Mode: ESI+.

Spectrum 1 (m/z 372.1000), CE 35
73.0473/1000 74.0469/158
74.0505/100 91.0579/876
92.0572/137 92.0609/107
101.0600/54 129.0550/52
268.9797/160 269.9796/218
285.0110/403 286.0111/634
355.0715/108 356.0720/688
By mass alone: 129.0550 C6H9O3+, 101.0600 C5H9O2+. Retention 104 s.

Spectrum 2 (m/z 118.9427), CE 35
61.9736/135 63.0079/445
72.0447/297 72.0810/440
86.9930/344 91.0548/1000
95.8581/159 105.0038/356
Unassigned. Retention 105 s.

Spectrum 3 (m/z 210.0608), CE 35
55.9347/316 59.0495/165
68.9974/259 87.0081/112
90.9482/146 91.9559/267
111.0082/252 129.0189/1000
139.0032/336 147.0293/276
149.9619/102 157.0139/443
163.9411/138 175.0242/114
Tentatively Citric acid, O=C(O)CC(O)(CC(=O)O)C(=O)O (C6H8O7, [M+NH4]+). Class: Carboxylic acids and derivatives. Retention 98 s.
Fragment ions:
- 59.0495 C3H7O+
- 68.9974 C3HO2+
- 87.0081 C3H3O3+
- 111.0082 C5H3O3+ loss of CH9NO4
- 129.0189 C5H5O4+ loss of CH7NO3
- 147.0293 C5H7O5+ loss of CH5NO2
- 157.0139 C6H5O5+ loss of 2 H2O + NH3
- 175.0242 C6H7O6+ loss of H2O + NH3
Candidates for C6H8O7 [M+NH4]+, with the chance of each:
- Citric acid, O=C(O)CC(O)(CC(=O)O)C(=O)O: 0.64
- 2-(dioxiran-3-ylmethyl)-2-hydroxybutanedioic acid, O=C(O)CC(O)(CC1OO1)C(=O)O: 0.05
- 2-[(3R)-3,5,5-trihydroxy-2-oxooxolan-3-yl]acetic acid, O=C(O)CC1(O)CC(O)(O)OC1=O: 0.03
- 2-(1-hydroperoxyethenyl)-2-hydroxybutanedioic acid, C=C(OO)C(O)(CC(=O)O)C(=O)O: 0.03
- none of these: 0.25

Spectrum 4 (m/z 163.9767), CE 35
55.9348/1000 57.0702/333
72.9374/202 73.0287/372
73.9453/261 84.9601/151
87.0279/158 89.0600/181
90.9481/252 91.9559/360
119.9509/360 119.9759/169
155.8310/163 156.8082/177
Reads as inorganic or metal-containing ion. Retention 101 s.

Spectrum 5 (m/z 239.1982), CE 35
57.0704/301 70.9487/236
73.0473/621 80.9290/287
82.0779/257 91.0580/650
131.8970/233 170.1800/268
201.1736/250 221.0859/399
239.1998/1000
Reads as siloxane background ion. This scan alone may not settle the call. Retention 102 s.

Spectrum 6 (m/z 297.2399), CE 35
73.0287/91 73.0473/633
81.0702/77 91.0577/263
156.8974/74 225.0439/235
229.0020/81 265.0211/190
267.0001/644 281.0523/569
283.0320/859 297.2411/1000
The ion is C16H34NaO3+. Another ion of the same compound would help confirm this. Some main peaks are unassigned, so the spectrum may be mixed. The spectrum may be mixed. Retention 101 s.

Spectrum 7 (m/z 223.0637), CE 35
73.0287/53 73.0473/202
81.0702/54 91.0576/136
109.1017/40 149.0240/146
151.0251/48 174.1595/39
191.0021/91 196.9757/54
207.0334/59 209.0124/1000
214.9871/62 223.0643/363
Reads as metal adduct ion. Retention 104 s.

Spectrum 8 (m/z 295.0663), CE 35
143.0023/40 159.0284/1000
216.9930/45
Best ion formula, uncertain: C10H8N8NaO2+. Retention 102 s.
Fragment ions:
- 159.0284 C5H4N4NaO+

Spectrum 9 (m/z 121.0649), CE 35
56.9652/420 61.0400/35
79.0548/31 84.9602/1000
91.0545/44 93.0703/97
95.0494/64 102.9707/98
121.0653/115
The ion is C8H9O+. May be an in-source fragment. Some main peaks are unassigned, so the spectrum may be mixed. The spectrum may be mixed. Retention 106 s.

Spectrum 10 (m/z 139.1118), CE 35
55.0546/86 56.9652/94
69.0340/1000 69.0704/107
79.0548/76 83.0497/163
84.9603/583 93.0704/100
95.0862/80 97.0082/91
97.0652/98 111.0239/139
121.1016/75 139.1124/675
Likely formula C9H14O ([M+H]+, ion C9H15O+). Class: Organooxygen compounds. Retention 106 s.
Fragment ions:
- 55.0546 C4H7+ loss of C5H8O
- 69.0340 C4H5O+ loss of C5H10
- 69.0704 C5H9+ loss of C4H6O
- 79.0548 C6H7+ loss of C3H8O
- 83.0497 C5H7O+ loss of C4H8
- 93.0704 C7H9+ loss of C2H6O
- 95.0862 C7H11+ loss of C2H4O
- 97.0652 C6H9O+ loss of C3H6
- 121.1016 C9H13+ loss of H2O
- 139.1124 precursor
Candidates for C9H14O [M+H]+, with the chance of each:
- Isophorone, CC1=CC(=O)CC(C)(C)C1: 0.49
- 3,4,5-trimethylcyclohex-2-en-1-one, CC1=CC(=O)CC(C)C1C: 0.09
- 3,5-dimethylcyclohept-2-en-1-one, CC1=CC(=O)CCC(C)C1: 0.05
- 5-ethyl-3-methylcyclohex-2-en-1-one, CCC1CC(=O)C=C(C)C1: 0.05
- none of these: 0.32

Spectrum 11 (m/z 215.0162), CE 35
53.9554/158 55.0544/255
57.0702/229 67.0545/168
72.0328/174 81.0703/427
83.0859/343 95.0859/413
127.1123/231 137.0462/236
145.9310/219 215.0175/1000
The ion is C6H8NaO7+. Another ion of the same compound would help confirm this. Retention 97 s.

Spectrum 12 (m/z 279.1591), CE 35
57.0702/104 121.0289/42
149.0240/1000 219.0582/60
Likely Dibutyl phthalate, CCCCOC(=O)c1ccccc1C(=O)OCCCC or a close isomer (C16H22O4, [M+H]+). Retention 97 s.
Fragment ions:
- 57.0702 C4H9+
- 121.0289 C7H5O2+
- 149.0240 C8H5O3+
Candidates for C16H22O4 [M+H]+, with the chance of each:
- Dibutyl phthalate, CCCCOC(=O)c1ccccc1C(=O)OCCCC: 0.82
- Diisobutyl phthalate, CC(C)COC(=O)c1ccccc1C(=O)OCC(C)C: 0.06
- none of these: 0.12

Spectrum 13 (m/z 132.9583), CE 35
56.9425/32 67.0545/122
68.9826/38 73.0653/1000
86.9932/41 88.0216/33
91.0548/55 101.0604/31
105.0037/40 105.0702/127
Unassigned. Retention 103 s.

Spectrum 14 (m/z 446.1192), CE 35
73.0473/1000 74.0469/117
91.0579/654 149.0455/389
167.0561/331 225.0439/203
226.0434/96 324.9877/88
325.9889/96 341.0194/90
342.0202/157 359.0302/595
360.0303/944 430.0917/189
Reads as siloxane background ion. Retention 102 s.

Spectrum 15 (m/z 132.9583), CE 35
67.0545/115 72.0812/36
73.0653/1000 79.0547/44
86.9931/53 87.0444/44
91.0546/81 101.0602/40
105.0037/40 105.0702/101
Unknown. Retention 98 s.

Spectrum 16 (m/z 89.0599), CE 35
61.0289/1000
Likely formula C4H8O2 ([M+H]+, ion C4H9O2+). Retention 98 s.
Fragment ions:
- 61.0289 C2H5O2+ loss of C2H4
Candidates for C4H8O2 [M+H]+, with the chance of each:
- Ethyl acetate, CCOC(C)=O: 0.36
- Isopropyl formate, CC(C)OC=O: 0.10
- none of these: 0.54

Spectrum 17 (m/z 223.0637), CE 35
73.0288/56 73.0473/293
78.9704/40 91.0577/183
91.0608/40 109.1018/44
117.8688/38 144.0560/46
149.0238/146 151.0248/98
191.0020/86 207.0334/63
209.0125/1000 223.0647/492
Reads as metal adduct ion. Retention 99 s.

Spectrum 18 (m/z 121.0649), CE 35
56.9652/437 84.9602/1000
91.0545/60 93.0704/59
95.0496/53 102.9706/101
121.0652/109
The ion is C8H9O+. May be an in-source fragment. Some main peaks are unassigned, so the spectrum may be mixed. Retention 101 s.

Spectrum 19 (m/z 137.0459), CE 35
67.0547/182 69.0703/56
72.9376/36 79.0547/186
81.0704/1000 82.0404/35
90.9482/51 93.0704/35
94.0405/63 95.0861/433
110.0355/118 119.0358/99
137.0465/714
Likely formula C5H4N4O ([M+H]+, ion C5H5N4O+). Some main peaks are unassigned, so the spectrum may be mixed. The spectrum may be mixed. Retention 104 s.

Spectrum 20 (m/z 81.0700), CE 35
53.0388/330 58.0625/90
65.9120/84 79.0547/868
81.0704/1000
The ion is C6H9+. Retention 106 s.

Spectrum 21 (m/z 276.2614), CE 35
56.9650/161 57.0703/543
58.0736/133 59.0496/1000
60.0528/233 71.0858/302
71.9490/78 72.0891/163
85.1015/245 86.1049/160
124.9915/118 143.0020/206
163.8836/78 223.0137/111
Likely formula C16H34O3 ([M+H]+, ion C16H35O3+). What was isolated is the M+1 isotope of that ion. Retention 105 s.

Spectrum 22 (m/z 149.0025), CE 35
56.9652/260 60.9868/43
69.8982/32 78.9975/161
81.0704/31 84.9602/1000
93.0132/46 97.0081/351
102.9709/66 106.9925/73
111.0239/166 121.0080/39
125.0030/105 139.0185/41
Likely calcium adduct ion: CaC5H5N2O+. The spectrum may be mixed. Retention 98 s.

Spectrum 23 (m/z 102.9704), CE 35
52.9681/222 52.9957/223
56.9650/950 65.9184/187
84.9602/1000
Reads as inorganic or metal-containing ion. Retention 99 s.

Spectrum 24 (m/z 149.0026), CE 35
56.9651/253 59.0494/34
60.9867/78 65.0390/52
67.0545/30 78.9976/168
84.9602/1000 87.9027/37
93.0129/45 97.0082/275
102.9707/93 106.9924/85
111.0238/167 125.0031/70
Likely calcium adduct ion: CaC5H5N2O+. The spectrum may be mixed. Retention 103 s.

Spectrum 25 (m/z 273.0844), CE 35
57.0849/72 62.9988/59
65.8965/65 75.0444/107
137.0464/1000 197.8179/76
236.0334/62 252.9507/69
[2M+H]+ of C5H4N4O, probably Hypoxanthine, Oc1ncnc2nc[nH]c12. Another ion of the same compound would help confirm this. Retention 104 s.
Fragment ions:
- 137.0464 C5H5N4O+

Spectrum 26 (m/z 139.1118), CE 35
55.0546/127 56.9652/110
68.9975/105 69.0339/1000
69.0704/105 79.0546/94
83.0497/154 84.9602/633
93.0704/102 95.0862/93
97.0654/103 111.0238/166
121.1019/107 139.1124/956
Likely formula C9H14O ([M+H]+, ion C9H15O+). Retention 100 s.
Fragment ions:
- 55.0546 C4H7+ loss of C5H8O
- 69.0339 C4H5O+ loss of C5H10
- 69.0704 C5H9+ loss of C4H6O
- 79.0546 C6H7+ loss of C3H8O
- 83.0497 C5H7O+ loss of C4H8
- 93.0704 C7H9+ loss of C2H6O
- 95.0862 C7H11+ loss of C2H4O
- 97.0654 C6H9O+ loss of C3H6
- 121.1019 C9H13+ loss of H2O
- 139.1124 precursor
Candidates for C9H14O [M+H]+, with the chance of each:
- Isophorone, CC1=CC(=O)CC(C)(C)C1: 0.49
- 3,4,5-trimethylcyclohex-2-en-1-one, CC1=CC(=O)CC(C)C1C: 0.09
- 3,5-dimethylcyclohept-2-en-1-one, CC1=CC(=O)CCC(C)C1: 0.05
- 5-ethyl-3-methylcyclohex-2-en-1-one, CCC1CC(=O)C=C(C)C1: 0.05
- none of these: 0.32

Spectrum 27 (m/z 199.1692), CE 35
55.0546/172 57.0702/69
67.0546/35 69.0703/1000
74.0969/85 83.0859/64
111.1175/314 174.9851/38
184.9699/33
Likely formula C12H22O2 ([M+H]+, ion C12H23O2+). Retention 106 s.
Fragment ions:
- 55.0546 C4H7+
- 57.0702 C4H9+
- 69.0703 C5H9+
- 83.0859 C6H11+
- 111.1175 C8H15+ loss of C4H8O2

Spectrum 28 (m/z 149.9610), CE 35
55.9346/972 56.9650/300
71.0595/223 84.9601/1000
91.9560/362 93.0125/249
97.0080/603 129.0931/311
Reads as inorganic or metal-containing ion. Retention 106 s.

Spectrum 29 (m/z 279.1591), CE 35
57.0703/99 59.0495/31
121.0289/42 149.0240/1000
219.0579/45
Likely Dibutyl phthalate, CCCCOC(=O)c1ccccc1C(=O)OCCCC or a close isomer (C16H22O4, [M+H]+). Class: Benzene and substituted derivatives. Retention 102 s.
Fragment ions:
- 57.0703 C4H9+
- 121.0289 C7H5O2+
- 149.0240 C8H5O3+
Candidates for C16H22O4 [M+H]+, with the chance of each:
- Dibutyl phthalate, CCCCOC(=O)c1ccccc1C(=O)OCCCC: 0.82
- Diisobutyl phthalate, CC(C)COC(=O)c1ccccc1C(=O)OCC(C)C: 0.06
- none of these: 0.12

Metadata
Organism or sample type: Vibrio cholerae
MS platform: Thermo Fusion Orbitrap
Study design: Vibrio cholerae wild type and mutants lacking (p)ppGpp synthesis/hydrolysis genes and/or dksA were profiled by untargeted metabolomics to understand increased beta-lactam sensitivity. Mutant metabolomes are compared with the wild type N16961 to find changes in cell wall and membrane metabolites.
Method: rp pos
Genotype: wild type
Material: bacterial cells
Strain: N16961 background
This injection: sample source: Bacterial origin
Project: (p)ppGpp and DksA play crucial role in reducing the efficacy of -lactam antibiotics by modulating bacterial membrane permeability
